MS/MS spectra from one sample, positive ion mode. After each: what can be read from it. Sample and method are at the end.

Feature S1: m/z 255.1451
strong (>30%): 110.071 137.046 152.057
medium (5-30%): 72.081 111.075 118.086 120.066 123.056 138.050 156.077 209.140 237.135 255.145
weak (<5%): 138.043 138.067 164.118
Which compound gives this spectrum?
Losses from the precursor: CH2O2 to 209.140. Tentatively histidyl-dl-valine, CC(C)C(NC(=O)C(N)Cc1cnc[nH]1)C(=O)O or a related isomer (C11H18N4O3, [M+H]+). RT 15 s.

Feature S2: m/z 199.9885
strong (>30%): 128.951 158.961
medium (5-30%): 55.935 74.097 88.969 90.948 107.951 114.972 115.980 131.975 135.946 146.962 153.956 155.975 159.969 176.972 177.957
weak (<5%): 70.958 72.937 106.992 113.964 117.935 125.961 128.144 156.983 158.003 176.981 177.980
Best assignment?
Likely inorganic or metal-containing ion. RT 6 s.

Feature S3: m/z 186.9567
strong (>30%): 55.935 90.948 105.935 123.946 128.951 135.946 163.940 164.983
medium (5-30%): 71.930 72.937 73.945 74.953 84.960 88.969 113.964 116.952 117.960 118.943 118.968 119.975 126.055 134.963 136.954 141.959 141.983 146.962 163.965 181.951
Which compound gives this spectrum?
Likely inorganic or metal-containing ion. RT 6 s.

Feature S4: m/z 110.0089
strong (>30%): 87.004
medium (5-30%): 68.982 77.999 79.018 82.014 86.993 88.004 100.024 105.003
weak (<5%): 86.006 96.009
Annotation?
Reads as magnesium adduct ion (MgC3H4NO2+). RT 5 s.

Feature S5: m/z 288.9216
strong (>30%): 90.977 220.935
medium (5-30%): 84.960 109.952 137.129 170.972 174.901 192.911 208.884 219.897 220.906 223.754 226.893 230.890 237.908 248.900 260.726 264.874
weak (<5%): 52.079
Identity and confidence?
Likely inorganic or metal-containing ion. RT 7 s.

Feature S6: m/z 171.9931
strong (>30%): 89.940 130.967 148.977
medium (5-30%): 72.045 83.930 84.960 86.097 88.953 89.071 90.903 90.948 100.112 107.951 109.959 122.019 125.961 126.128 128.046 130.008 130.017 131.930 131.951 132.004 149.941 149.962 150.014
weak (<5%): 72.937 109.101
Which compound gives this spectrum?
Likely inorganic or metal-containing ion. RT 10 s.

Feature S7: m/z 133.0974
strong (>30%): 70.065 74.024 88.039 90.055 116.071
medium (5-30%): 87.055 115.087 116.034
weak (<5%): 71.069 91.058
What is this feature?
Losses from the precursor: NH3 to 116.071, C2H7N to 88.039, C2H6O to 87.055, C3H9N to 74.024. Composition C5H13N2O2+; not identified further. Likely class: Carboxylic acids and derivatives. This scan alone may not settle the call. RT 14 s.

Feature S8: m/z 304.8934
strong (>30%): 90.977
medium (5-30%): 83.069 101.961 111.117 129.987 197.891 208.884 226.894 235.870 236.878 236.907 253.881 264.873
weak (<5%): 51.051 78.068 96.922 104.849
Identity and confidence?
Likely inorganic or metal-containing ion. RT 7 s.

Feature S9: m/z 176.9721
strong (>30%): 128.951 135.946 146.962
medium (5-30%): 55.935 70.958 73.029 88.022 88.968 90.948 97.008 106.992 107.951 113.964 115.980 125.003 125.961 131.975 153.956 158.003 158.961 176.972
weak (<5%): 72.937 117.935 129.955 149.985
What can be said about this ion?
Likely inorganic or metal-containing ion. RT 6 s.

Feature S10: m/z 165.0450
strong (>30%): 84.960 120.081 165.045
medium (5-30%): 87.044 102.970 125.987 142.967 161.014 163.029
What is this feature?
Low-mass fragments fit 87.044 C4H7O2+. Formula: undetermined. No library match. RT 7 s.

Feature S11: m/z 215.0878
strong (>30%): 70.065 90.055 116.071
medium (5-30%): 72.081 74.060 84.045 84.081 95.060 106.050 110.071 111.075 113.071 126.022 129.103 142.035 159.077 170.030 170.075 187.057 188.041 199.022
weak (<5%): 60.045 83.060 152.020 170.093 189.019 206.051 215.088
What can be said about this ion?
Losses from the precursor: C2H7N to 170.030. Low-mass fragments fit 106.050 C3H8NO3+. Candidate ion formulas, none certain: C5H15N2O7+, score 0.24. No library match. RT 14 s.

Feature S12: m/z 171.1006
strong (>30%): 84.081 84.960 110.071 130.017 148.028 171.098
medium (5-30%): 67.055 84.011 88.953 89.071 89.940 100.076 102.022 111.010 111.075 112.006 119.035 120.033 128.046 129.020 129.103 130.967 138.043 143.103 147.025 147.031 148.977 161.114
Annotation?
Low-mass fragments fit 129.103 C6H13N2O+, 110.071 C5H8N3+, 100.076 C5H10NO+, 67.055 C5H7+. Formula: undetermined. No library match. RT 12 s.

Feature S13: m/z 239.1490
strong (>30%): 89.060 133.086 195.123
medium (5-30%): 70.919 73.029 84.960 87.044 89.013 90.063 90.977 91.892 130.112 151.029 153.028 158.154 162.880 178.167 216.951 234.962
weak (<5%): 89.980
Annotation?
[M+H]+ of C10H22O6; best candidate, uncertain: pentaethylene glycol, OCCOCCOCCOCCOCCO. RT 7 s.
Chance of each structure for C10H22O6 [M+H]+: pentaethylene glycol, OCCOCCOCCOCCOCCO: 0.70 | not listed: 0.30

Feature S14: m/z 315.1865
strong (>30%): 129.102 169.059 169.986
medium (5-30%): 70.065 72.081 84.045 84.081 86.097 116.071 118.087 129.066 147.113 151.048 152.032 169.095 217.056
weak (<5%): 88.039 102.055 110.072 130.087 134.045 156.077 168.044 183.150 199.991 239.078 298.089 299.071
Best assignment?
Low-mass fragments fit 129.102 C6H13N2O+, 84.081 C5H10N+, 84.045 C4H6NO+, 72.081 C4H10N+, 70.065 C4H8N+. Formula: undetermined. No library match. RT 15 s.

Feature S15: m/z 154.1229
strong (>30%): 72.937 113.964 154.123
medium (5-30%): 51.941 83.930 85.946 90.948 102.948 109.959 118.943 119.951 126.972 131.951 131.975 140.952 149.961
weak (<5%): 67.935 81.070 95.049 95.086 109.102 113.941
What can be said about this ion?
Likely inorganic or metal-containing ion. RT 8 s.

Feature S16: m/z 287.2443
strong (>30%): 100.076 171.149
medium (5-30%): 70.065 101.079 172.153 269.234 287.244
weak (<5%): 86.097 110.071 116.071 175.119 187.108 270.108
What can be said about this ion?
Main product ions: 171.149 C9H19N2O+, 100.076 C5H10NO+, 70.065 C4H8N+. Likely N1,N12-Diacetylspermine, CC(=O)NCCCNCCCCNCCCNC(C)=O (C14H30N4O2, [M+H]+). Likely class: Carboximidic acids and derivatives. RT 15 s.
Chance of each structure for C14H30N4O2 [M+H]+: N1,N12-Diacetylspermine, CC(=O)NCCCNCCCCNCCCNC(C)=O: 0.72 | not listed: 0.28

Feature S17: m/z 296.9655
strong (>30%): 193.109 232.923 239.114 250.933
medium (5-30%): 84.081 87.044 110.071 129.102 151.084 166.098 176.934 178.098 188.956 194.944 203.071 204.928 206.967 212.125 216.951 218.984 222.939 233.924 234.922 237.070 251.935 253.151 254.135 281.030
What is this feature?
Likely inorganic or metal-containing ion. This scan alone may not settle the call. RT 12 s.

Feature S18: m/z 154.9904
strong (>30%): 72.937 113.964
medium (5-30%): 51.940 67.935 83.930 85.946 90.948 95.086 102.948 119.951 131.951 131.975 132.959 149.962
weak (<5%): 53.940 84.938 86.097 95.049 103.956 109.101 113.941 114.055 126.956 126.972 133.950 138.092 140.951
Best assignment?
Likely inorganic or metal-containing ion. RT 10 s.

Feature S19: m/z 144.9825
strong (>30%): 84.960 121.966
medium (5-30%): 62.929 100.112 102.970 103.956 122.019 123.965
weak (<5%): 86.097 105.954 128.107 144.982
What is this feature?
Likely inorganic or metal-containing ion. RT 6 s.

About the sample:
Source: Homo sapiens
Instrument: Q Exactive
Study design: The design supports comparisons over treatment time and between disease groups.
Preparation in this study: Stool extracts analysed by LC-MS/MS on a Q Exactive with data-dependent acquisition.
Sample metadata: clinical group: ulcerative colitis; material: feces; time: week 3
Dataset: Untargeted Metabolomics Samples UCSD
